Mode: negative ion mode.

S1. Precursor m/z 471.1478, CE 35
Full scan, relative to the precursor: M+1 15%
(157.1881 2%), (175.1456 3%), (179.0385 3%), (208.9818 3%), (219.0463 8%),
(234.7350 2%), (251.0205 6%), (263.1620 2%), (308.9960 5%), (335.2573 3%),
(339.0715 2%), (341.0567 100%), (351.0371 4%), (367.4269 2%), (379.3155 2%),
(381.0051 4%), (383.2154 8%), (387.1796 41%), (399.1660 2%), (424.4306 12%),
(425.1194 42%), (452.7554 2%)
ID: No confident match or formula. It comes off at 22.7 min.

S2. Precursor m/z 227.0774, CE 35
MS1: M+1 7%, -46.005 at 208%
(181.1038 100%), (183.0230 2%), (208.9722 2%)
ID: Composition C7H15O8-; not identified further. A better scan would help confirm this. Some main peaks are unassigned, so the spectrum may be mixed. It comes off at 23.8 min.

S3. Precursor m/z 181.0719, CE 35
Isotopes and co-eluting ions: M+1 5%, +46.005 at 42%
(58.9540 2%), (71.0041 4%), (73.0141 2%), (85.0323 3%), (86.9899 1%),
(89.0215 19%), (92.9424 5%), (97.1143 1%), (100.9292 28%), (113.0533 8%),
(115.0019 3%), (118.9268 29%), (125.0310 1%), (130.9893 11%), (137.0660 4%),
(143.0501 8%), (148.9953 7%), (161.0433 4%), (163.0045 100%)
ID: Ion formula probably C6H13O6-. Some main peaks are unassigned, so the spectrum may be mixed. It comes off at 25.0 min.

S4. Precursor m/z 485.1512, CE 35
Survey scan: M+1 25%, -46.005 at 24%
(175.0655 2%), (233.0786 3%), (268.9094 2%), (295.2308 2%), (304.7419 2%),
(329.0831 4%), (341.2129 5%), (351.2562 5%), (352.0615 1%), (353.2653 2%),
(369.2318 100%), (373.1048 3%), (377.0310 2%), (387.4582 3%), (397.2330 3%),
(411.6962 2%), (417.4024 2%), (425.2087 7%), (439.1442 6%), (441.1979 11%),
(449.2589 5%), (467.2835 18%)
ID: Ion formula probably C18H29O15-. Some main peaks are unassigned, so the spectrum may be mixed. It comes off at 25.4 min.

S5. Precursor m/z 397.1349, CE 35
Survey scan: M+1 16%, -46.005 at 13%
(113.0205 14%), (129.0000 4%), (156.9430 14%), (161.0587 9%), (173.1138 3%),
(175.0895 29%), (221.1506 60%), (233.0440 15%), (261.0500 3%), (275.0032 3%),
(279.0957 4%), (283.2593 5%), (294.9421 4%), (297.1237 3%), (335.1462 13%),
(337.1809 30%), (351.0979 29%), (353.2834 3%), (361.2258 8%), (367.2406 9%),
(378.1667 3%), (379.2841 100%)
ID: Ion formula probably C15H25O12-. Another ion of the same compound would help confirm this. Some main peaks are unassigned, so the spectrum may be mixed. It comes off at 27.0 min.

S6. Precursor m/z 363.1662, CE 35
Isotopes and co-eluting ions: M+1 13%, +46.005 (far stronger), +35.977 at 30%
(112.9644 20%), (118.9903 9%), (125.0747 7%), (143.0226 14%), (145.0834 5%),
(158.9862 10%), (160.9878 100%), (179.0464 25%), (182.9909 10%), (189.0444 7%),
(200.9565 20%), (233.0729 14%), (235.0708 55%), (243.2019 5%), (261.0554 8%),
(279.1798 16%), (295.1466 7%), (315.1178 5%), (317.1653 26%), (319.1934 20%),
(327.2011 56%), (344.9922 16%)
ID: Ion formula probably C16H27O9-. Another ion of the same compound would help confirm this. Some main peaks are unassigned, so the spectrum may be mixed. It comes off at 27.6 min.

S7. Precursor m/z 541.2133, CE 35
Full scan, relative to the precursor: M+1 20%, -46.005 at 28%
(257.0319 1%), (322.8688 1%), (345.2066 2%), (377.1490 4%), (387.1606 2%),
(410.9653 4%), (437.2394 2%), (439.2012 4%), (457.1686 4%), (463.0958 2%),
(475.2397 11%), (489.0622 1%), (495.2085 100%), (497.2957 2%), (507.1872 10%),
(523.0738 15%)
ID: Ion formula probably C22H37O15-. It comes off at 27.6 min.
Peak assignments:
  495.2085 C21H35O13- (CH2O2 lost)

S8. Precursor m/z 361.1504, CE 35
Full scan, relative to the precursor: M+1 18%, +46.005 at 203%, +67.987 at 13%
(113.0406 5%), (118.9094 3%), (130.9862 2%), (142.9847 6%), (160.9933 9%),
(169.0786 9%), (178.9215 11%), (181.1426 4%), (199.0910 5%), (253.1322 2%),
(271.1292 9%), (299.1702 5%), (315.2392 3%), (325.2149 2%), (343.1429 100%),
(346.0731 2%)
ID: Ion formula probably C16H25O9-. Another ion of the same compound would help confirm this. It comes off at 28.5 min.

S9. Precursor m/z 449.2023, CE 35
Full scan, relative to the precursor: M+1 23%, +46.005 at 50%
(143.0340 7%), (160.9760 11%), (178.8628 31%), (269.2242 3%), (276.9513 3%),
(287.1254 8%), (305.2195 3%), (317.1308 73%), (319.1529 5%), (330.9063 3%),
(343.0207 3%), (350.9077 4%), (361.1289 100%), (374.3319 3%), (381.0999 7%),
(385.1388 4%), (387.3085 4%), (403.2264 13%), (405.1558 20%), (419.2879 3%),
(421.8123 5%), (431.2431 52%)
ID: Ion formula probably C20H33O11-. A better scan would help confirm this. Some main peaks are unassigned, so the spectrum may be mixed. It comes off at 30.0 min.

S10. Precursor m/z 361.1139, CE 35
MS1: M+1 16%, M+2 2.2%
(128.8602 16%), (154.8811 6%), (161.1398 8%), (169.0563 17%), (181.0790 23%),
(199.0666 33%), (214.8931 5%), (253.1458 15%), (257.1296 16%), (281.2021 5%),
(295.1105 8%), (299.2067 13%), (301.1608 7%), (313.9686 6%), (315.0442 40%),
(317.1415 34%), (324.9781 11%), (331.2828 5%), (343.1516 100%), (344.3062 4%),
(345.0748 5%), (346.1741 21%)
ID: Ion formula probably C15H21O10-. Some main peaks are unassigned, so the spectrum may be mixed. It comes off at 30.1 min.

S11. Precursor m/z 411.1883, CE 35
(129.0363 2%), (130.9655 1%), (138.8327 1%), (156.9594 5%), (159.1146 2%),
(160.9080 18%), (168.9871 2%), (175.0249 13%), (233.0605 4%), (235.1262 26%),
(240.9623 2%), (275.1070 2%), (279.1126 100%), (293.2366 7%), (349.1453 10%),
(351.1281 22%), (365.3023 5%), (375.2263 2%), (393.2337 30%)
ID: Ion formula probably C17H31O11-. A better scan would help confirm this. Some main peaks are unassigned, so the spectrum may be mixed. The spectrum may be mixed. It comes off at 31.7 min.

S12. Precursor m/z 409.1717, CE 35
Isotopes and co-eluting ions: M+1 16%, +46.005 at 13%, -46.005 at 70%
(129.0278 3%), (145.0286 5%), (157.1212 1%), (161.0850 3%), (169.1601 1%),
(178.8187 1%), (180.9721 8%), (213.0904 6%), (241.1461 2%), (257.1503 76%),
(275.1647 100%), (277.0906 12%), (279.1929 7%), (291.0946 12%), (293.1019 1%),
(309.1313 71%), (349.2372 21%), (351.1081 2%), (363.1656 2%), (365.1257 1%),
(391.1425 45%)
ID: Ion formula probably C17H29O11-. Another ion of the same compound would help confirm this. Some main peaks are unassigned, so the spectrum may be mixed. It comes off at 32.5 min.

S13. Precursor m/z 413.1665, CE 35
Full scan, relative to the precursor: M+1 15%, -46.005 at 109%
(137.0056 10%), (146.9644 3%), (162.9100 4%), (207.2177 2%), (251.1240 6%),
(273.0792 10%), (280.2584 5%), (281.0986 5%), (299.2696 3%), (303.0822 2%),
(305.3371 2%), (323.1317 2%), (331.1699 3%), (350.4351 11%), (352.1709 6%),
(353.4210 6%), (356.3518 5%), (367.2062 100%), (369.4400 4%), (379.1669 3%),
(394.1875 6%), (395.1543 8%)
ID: Ion formula probably C16H29O12-. Some main peaks are unassigned, so the spectrum may be mixed. It comes off at 33.7 min.

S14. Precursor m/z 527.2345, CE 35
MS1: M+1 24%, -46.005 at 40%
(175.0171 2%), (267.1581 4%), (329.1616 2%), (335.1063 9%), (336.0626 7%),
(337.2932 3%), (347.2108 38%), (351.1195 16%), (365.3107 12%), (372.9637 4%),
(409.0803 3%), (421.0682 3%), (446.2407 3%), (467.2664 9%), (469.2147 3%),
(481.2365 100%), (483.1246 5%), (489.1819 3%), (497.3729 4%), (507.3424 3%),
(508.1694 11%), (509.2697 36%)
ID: Ion formula probably C22H39O14-. It comes off at 34.0 min.

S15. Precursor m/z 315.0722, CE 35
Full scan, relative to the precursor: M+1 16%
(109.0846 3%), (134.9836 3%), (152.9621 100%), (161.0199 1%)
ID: Ion formula probably C15H12FN4OS-. A better scan would help confirm this. Some main peaks are unassigned, so the spectrum may be mixed. It comes off at 34.3 min.

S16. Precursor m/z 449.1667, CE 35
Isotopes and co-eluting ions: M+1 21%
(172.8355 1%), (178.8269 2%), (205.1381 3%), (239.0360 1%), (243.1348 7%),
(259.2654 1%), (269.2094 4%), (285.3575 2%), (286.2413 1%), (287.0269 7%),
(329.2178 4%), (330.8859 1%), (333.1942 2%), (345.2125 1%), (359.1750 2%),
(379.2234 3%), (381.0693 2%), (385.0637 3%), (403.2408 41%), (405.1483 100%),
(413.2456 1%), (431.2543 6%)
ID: Ion formula probably C19H29O12-. A better scan would help confirm this. Some main peaks are unassigned, so the spectrum may be mixed. It comes off at 34.5 min.

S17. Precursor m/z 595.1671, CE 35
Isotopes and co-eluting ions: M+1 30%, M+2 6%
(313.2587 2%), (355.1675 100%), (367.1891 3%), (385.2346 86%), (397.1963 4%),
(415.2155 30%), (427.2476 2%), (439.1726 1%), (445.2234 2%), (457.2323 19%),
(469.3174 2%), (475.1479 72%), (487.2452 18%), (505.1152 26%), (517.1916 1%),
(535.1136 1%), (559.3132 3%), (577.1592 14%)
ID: Ion formula probably C27H31O15-. A better scan would help confirm this. It comes off at 36.1 min.

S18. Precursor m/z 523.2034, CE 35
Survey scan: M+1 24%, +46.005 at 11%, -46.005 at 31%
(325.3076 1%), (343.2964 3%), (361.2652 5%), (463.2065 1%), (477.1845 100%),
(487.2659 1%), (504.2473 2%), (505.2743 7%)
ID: Candidate ion formulas, none certain: C35H27N2O3- (53% of fragment height). It comes off at 36.5 min.

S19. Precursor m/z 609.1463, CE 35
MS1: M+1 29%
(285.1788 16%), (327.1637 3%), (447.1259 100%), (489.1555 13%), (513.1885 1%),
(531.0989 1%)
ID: Composition C27H29O16-; not identified further. A better scan would help confirm this. It comes off at 36.8 min.

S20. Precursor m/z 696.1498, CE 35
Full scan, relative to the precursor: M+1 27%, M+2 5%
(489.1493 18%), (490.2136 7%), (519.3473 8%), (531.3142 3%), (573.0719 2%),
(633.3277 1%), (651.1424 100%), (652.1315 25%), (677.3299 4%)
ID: Ion formula probably C30H31O19-. The selected precursor is its M+1 isotope peak. It comes off at 38.3 min.

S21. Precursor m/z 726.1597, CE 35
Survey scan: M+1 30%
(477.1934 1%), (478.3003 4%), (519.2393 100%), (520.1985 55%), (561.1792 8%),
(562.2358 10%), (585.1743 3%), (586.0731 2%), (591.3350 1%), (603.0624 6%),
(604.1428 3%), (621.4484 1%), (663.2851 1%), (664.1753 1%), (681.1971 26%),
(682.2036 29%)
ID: Ion formula probably C31H33O20-. The selected precursor is its M+1 isotope peak. It comes off at 38.7 min.

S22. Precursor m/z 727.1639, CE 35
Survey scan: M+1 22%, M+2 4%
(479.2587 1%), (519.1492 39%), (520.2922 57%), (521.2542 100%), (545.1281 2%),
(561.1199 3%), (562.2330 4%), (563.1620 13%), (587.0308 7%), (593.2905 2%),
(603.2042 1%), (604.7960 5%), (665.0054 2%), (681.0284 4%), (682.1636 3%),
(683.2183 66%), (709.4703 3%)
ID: Ion formula probably C31H33O20-. The selected precursor is its M+2 isotope peak. It comes off at 38.7 min.

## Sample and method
Listed for the study as a whole: Petroselinum crispum, blank sample
Mass spectrometer: LTQ-FT (Thermo Fisher Scientific)
Sample: treatment: greenhouse grown, 15N labeled; cultivar: Paramount; tissue: shoot; organism: Petroselinum crispum
Study: LC-MS analysis of parsley
